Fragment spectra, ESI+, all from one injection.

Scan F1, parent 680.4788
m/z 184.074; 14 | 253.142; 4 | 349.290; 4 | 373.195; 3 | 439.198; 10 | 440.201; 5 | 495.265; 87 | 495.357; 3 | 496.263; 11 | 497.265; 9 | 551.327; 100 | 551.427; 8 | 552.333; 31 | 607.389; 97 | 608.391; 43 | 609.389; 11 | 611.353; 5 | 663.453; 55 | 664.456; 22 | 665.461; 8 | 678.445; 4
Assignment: Ion formula probably C42H67NO4P+. A better scan would help confirm this. It comes off at 777 s.

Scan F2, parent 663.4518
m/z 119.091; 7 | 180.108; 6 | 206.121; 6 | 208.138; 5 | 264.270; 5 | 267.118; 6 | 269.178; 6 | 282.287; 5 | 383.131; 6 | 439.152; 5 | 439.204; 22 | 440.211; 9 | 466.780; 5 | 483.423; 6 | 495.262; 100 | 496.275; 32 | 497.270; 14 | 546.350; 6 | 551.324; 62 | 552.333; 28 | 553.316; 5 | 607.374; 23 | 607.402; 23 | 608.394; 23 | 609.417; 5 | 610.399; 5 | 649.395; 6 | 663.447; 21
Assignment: Composition C42H64O4P+; not identified further. A better scan would help confirm this. It comes off at 777 s.

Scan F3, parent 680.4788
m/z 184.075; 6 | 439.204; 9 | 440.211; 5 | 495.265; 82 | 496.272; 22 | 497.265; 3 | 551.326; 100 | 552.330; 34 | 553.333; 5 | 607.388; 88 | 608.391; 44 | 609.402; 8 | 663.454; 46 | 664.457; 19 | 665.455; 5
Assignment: Ion formula probably C42H67NO4P+. It comes off at 778 s.

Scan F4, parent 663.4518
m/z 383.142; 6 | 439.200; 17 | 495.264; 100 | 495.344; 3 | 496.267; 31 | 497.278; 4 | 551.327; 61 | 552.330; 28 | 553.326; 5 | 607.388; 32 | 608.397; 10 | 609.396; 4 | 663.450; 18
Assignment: Composition C42H64O4P+; not identified further. A better scan would help confirm this. It comes off at 778 s.

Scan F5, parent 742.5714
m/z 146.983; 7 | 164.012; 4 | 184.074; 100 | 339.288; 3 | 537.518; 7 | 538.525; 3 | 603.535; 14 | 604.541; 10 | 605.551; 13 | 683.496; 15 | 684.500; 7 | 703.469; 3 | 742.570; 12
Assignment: Likely the lipid PC O-34:3 (C42H80NO7P, [M+H]+). It comes off at 779 s.

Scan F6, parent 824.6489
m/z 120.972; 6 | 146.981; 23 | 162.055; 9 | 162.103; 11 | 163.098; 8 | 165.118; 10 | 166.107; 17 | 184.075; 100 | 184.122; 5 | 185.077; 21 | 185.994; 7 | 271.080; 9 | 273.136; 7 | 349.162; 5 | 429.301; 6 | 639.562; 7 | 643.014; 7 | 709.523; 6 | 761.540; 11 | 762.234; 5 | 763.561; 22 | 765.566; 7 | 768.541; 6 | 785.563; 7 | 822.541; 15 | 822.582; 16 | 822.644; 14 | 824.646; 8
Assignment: Likely the lipid PC O-40:4 (C48H90NO7P, [M+H]+). It comes off at 779 s.

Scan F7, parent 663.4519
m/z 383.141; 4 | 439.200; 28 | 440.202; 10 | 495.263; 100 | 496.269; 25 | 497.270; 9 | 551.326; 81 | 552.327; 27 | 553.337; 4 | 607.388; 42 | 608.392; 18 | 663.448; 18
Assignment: Composition C42H64O4P+; not identified further. A better scan would help confirm this. It comes off at 783 s.

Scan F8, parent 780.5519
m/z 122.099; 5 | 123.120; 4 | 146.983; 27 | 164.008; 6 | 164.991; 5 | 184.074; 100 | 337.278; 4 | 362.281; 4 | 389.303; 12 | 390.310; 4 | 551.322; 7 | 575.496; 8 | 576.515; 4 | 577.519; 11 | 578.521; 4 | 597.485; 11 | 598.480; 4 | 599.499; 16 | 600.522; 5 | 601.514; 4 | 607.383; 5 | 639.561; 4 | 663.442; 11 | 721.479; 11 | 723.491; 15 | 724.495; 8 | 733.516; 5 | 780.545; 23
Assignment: Likely formula C44H78NO8P ([M+H]+, ion C44H79NO8P+). Likely class: Glycerophospholipids. It comes off at 783 s.

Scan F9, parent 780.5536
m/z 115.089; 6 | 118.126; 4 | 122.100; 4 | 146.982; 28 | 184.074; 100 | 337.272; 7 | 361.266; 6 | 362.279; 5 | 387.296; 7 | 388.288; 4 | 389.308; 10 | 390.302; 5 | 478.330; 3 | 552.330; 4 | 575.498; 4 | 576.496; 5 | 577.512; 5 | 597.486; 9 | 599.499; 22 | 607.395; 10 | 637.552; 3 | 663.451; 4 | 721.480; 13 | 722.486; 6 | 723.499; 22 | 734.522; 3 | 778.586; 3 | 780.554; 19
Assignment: Likely the lipid PC 36:5 (C44H78NO8P, [M+H]+). It comes off at 784 s.

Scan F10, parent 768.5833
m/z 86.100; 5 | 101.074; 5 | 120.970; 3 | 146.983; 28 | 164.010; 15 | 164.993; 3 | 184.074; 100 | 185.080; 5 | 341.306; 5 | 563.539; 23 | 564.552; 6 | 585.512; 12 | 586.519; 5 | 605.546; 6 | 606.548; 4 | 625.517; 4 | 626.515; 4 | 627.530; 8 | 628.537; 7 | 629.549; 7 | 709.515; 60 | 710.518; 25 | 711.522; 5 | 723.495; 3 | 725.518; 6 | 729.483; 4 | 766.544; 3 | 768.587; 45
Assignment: Ion formula probably C42H84NNaO7P+. A better scan would help confirm this. It comes off at 785 s.

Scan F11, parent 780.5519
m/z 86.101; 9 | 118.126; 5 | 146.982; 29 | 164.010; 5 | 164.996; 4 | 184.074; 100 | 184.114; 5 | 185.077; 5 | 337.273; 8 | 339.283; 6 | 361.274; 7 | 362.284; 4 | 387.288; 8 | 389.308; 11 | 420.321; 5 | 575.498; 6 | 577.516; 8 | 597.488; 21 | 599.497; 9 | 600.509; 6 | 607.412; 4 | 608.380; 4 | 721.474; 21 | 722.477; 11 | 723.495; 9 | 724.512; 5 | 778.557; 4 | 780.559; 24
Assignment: Ion formula probably C42H80NNaO8P+. Likely class: Glycerophospholipids. It comes off at 785 s.

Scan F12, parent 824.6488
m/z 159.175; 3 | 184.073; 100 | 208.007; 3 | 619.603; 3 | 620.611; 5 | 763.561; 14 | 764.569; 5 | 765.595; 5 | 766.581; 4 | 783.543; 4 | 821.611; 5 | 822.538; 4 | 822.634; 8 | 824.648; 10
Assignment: Likely formula C48H90NO7P ([M+H]+, ion C48H91NO7P+). It comes off at 785 s.

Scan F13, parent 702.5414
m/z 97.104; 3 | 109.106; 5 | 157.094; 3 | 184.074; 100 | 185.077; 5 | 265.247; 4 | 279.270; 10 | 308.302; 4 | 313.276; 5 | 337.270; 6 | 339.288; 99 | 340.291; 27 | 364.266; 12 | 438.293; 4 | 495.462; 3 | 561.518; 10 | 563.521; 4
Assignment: Composition C39H77NO7P+; not identified further. It comes off at 787 s.

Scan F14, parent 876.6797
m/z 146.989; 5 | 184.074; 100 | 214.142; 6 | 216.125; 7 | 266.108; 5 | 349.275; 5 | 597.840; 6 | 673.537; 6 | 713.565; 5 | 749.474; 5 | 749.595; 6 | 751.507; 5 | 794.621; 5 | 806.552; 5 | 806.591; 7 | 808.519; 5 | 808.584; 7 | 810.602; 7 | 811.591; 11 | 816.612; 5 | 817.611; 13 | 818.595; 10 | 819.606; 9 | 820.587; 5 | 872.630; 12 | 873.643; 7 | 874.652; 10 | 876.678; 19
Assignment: Likely the lipid PC O-44:6 (C52H94NO7P, [M+H]+). It comes off at 787 s.

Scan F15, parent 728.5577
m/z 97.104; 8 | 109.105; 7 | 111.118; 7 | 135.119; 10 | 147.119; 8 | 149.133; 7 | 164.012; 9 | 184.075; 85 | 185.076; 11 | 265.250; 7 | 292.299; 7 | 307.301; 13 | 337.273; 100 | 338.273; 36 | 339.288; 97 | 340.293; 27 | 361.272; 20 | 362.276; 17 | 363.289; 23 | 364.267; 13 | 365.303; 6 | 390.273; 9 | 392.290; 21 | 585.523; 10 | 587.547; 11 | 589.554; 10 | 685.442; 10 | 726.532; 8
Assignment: Composition C41H79NO7P+; not identified further. A better scan would help confirm this. It comes off at 788 s.

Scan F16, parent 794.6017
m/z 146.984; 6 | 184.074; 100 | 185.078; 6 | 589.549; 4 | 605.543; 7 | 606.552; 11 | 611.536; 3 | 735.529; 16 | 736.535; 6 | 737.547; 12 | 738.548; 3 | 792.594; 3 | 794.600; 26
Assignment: Likely the lipid PC O-38:5 (C46H84NO7P, [M+H]+). A better scan would help confirm this. It comes off at 790 s.

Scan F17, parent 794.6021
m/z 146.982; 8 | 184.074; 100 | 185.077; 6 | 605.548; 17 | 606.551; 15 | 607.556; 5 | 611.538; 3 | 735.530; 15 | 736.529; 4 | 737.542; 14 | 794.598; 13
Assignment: Likely the lipid PC O-38:5 (C46H84NO7P, [M+H]+). A better scan would help confirm this. It comes off at 791 s.

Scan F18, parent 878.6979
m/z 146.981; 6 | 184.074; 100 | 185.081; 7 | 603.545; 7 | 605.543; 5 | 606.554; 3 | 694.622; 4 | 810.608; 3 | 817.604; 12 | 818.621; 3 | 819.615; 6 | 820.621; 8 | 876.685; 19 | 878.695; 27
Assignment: Likely formula C52H96NO7P ([M+H]+, ion C52H97NO7P+). It comes off at 793 s.

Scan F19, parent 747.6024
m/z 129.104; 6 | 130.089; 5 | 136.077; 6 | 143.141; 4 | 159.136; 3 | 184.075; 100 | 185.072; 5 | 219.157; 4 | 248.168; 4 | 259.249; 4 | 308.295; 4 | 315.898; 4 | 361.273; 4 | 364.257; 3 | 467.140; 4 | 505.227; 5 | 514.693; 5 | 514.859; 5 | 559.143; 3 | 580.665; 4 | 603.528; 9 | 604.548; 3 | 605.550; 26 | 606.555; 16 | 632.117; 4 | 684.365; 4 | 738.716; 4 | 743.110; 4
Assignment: Ion formula probably C41H84N2O7P+. A better scan would help confirm this. It comes off at 812 s.

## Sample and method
Organism: Homo sapiens
Acquired on: maXis
Preparation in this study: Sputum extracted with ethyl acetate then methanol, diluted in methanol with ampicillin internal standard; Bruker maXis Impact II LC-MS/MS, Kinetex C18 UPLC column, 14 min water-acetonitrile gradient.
Extract: ethyl acetate and methanol
Method: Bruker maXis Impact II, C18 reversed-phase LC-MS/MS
Clinical group: cystic fibrosis
Material: sputum
Data set: Longitudinal CF Sputum Samples
Keywords: Cystic Fibrosis
MassIVE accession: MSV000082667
